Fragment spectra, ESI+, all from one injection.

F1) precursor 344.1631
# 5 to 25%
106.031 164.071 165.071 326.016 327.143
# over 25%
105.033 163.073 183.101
Ranked ion formulas (unconfirmed): C15H26N3O4S+ (score 0.14, explains 82%). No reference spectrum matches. Retention 1.5 min.

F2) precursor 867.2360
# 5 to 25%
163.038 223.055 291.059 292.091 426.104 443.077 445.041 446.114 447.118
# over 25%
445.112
Ion formula probably C40H44NaO20+. A better scan would help confirm this. Retention 2.0 min.
Annotated peaks: 291.059 C7H15O12+

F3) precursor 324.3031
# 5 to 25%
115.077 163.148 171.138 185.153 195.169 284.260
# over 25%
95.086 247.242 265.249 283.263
By mass alone: 95.086 C7H11+. No confident formula. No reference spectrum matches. Retention 7.8 min.

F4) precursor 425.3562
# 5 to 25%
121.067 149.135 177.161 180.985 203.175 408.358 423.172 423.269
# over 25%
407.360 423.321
Ion formula probably C26H49O4+. A better scan would help confirm this. Much of the strong signal is not assigned to this ion. Retention 8.5 min.

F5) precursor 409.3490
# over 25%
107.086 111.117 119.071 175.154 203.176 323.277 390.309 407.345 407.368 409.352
By mass alone: 111.117 C8H15+, 107.086 C8H11+. No confident formula. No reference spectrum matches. Retention 9.0 min.

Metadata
Organism: Homo sapiens
Mass spectrometer: maXis
This injection: material: skin swab; clinical group: deceased; method: reverse phase C18, positive ESI, maXis II; treatment: decomposition of donor body outdoors; extract: 80% methanol
Title: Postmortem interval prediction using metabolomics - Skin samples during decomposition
